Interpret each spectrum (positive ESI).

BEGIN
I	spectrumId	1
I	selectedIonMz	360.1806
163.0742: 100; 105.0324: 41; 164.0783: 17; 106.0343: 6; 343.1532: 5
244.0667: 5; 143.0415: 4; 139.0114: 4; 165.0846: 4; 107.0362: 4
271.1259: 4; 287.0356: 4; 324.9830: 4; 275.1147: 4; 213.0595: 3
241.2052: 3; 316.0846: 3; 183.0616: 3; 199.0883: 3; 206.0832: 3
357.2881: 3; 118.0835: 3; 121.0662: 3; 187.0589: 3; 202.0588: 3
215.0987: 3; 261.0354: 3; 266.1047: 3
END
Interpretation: Tentatively Di(propylene glycol) dibenzoate, CC(COCC(C)OC(=O)c1ccccc1)OC(=O)c1ccccc1 or a related isomer (C20H22O5, [M+NH4]+). This scan alone may not settle the call. Retention time: 0.5 min.
Chance of each structure for C20H22O5 [M+NH4]+: Di(propylene glycol) dibenzoate, CC(COCC(C)OC(=O)c1ccccc1)OC(=O)c1ccccc1 (0.23) | 2-(2-benzoyloxypropoxy)propyl benzoate, CC(COC(=O)c1ccccc1)OCC(C)OC(=O)c1ccccc1 (0.08) | 2-(1-benzoyloxypropan-2-yloxy)propyl benzoate, CC(COC(=O)c1ccccc1)OC(C)COC(=O)c1ccccc1 (0.07) | 3-(3-benzoyloxypropoxy)propyl benzoate, O=C(OCCCOCCCOC(=O)c1ccccc1)c1ccccc1 (0.06) | something else (0.56)
Peaks: 105.0324 = C7H5O+ | 163.0742 = C10H11O2+ | 343.1532 = C20H23O5+ (NH3 lost)

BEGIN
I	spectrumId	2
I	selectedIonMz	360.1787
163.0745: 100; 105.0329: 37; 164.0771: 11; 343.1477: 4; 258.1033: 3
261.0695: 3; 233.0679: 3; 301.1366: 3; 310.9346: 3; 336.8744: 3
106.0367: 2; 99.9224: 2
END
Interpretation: [M+NH4]+ of C20H22O5; probably Di(propylene glycol) dibenzoate, CC(COCC(C)OC(=O)c1ccccc1)OC(=O)c1ccccc1 or a near isomer. Class: Benzene and substituted derivatives. Retention time: 0.1 min.
Chance of each structure for C20H22O5 [M+NH4]+: Di(propylene glycol) dibenzoate, CC(COCC(C)OC(=O)c1ccccc1)OC(=O)c1ccccc1 (0.31) | 2-(2-benzoyloxypropoxy)propyl benzoate, CC(COC(=O)c1ccccc1)OCC(C)OC(=O)c1ccccc1 (0.14) | 2-(1-benzoyloxypropan-2-yloxy)propyl benzoate, CC(COC(=O)c1ccccc1)OC(C)COC(=O)c1ccccc1 (0.06) | 3-(3-benzoyloxypropoxy)propyl benzoate, O=C(OCCCOCCCOC(=O)c1ccccc1)c1ccccc1 (0.04) | something else (0.45)
Peaks: 105.0329 = C7H5O+ | 163.0745 = C10H11O2+

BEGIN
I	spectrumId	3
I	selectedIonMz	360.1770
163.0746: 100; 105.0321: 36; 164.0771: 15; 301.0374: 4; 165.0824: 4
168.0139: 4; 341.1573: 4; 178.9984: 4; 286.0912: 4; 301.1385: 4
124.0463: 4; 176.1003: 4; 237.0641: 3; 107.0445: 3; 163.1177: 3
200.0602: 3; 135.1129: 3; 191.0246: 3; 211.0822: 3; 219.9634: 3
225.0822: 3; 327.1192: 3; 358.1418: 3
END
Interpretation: Tentatively Di(propylene glycol) dibenzoate, CC(COCC(C)OC(=O)c1ccccc1)OC(=O)c1ccccc1 or a related isomer (C20H22O5, [M+NH4]+). This scan alone may not settle the call. Retention time: 0.8 min.
Chance of each structure for C20H22O5 [M+NH4]+: Di(propylene glycol) dibenzoate, CC(COCC(C)OC(=O)c1ccccc1)OC(=O)c1ccccc1 (0.23) | 2-(2-benzoyloxypropoxy)propyl benzoate, CC(COC(=O)c1ccccc1)OCC(C)OC(=O)c1ccccc1 (0.08) | 2-(1-benzoyloxypropan-2-yloxy)propyl benzoate, CC(COC(=O)c1ccccc1)OC(C)COC(=O)c1ccccc1 (0.07) | 3-(3-benzoyloxypropoxy)propyl benzoate, O=C(OCCCOCCCOC(=O)c1ccccc1)c1ccccc1 (0.06) | something else (0.56)
Peaks: 105.0321 = C7H5O+ | 163.0746 = C10H11O2+

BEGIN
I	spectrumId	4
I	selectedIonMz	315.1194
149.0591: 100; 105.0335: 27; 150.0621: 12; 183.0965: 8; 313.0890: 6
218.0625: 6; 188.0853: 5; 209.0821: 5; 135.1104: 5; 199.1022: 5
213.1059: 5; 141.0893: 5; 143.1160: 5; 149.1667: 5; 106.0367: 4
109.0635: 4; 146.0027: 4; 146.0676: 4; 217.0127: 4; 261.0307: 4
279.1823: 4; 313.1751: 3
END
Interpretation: [M+H]+ of C18H18O5, probably Diethylene glycol dibenzoate, O=C(OCCOCCOC(=O)c1ccccc1)c1ccccc1. This scan alone may not settle the call. Retention time: 1.5 min.
Chance of each structure for C18H18O5 [M+H]+: Diethylene glycol dibenzoate, O=C(OCCOCCOC(=O)c1ccccc1)c1ccccc1 (0.79) | something else (0.21)
Peaks: 105.0335 = C7H5O+ benzoyl | 109.0635 = C7H9O+ | 141.0893 = C8H13O2+ | 149.0591 = C9H9O2+ | 209.0821 = C11H13O4+

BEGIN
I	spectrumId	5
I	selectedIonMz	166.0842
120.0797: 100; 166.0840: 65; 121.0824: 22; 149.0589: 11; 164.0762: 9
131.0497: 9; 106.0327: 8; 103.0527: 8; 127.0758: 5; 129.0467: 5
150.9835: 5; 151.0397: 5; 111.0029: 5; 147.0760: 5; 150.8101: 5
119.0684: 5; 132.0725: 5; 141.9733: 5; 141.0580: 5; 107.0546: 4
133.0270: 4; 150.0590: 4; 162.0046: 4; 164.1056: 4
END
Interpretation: The ion is C9H12NO2+. This scan alone may not settle the call. Retention time: 0.6 min.
Peaks: 103.0527 = C8H7+ (CH5NO2 lost) | 120.0797 = C8H10N+ (CH2O2 lost) | 127.0758 = C7H11O2+ (C2HN lost) | 131.0497 = C9H7O+ (H2O + NH3 lost) | 149.0589 = C9H9O2+ (NH3 lost) | 166.0840 = precursor

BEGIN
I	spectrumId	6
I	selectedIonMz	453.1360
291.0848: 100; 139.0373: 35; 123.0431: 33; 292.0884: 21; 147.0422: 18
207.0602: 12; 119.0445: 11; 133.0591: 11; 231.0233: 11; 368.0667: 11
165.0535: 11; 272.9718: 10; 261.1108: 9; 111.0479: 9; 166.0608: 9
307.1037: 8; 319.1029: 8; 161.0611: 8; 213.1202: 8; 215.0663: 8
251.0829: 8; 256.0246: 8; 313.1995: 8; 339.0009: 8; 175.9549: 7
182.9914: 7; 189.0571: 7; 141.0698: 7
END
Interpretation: Ion C21H25O11+, likely [M+H]+ of C21H24O11; structure open. Retention time: 1.3 min.
Chance of each structure for C21H24O11 [M+H]+: Catechin 7-O-glucopyranoside, OCC1OC(Oc2cc(O)c3c(c2)OC(c2ccc(O)c(O)c2)C(O)C3)C(O)C(O)C1O (0.20) | OCC1OC(Oc2cc(O)c3c(c2)OC(c2cc(O)cc(O)c2)C(O)C3)C(O)C(O)C1O (0.12) | Catechin-5-O-glucoside, OCC1OC(Oc2cc(O)cc3c2CC(O)C(c2ccc(O)c(O)c2)O3)C(O)C(O)C1O (0.08) | Catechin 3-O-glucose, OCC1OC(OC2Cc3c(O)cc(O)cc3OC2c2ccc(O)c(O)c2)C(O)C(O)C1O (0.04) | something else (0.56)
Peaks: 123.0431 = C7H7O2+ | 139.0373 = C7H7O3+ | 141.0698 = C11H9+ | 147.0422 = C9H7O2+ | 165.0535 = C9H9O3+ | 261.1108 = C15H17O4+ | 291.0848 = C15H15O6+ | 307.1037 = C12H19O9+ | 319.1029 = C13H19O9+

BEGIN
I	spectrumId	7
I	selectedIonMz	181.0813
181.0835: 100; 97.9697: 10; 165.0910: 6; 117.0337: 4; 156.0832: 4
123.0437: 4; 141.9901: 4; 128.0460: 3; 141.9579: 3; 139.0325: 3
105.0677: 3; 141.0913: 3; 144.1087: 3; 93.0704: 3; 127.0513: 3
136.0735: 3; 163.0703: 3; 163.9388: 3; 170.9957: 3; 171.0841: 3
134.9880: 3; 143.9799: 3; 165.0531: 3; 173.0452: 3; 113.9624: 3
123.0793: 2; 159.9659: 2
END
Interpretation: Ion formula probably C8H14NaO3+. Another ion of the same compound would help confirm this. Retention time: 1.6 min.

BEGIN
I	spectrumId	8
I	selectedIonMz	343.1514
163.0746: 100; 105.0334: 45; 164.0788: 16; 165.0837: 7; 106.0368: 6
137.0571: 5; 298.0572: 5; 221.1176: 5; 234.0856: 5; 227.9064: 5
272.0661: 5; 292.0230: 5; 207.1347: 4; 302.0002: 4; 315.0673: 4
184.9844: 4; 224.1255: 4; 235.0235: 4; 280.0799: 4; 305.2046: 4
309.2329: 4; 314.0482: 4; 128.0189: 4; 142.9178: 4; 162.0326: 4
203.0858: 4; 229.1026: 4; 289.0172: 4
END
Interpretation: Tentatively Di(propylene glycol) dibenzoate, CC(COCC(C)OC(=O)c1ccccc1)OC(=O)c1ccccc1 or a related isomer (C20H22O5, [M+H]+). This scan alone may not settle the call. Retention time: 0.6 min.
Chance of each structure for C20H22O5 [M+H]+: Di(propylene glycol) dibenzoate, CC(COCC(C)OC(=O)c1ccccc1)OC(=O)c1ccccc1 (0.42) | 3-(3-benzoyloxypropoxy)propyl benzoate, O=C(OCCCOCCCOC(=O)c1ccccc1)c1ccccc1 (0.06) | 2-(2-benzoyloxypropoxy)propyl benzoate, CC(COC(=O)c1ccccc1)OCC(C)OC(=O)c1ccccc1 (0.06) | something else (0.46)
Peaks: 105.0334 = C7H5O+ | 137.0571 = C8H9O2+ | 163.0746 = C10H11O2+ | 207.1347 = C13H19O2+ | 221.1176 = C13H17O3+

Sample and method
Organism: Homo sapiens
Mass spectrometer: maXis
Material: skin swab
Dataset: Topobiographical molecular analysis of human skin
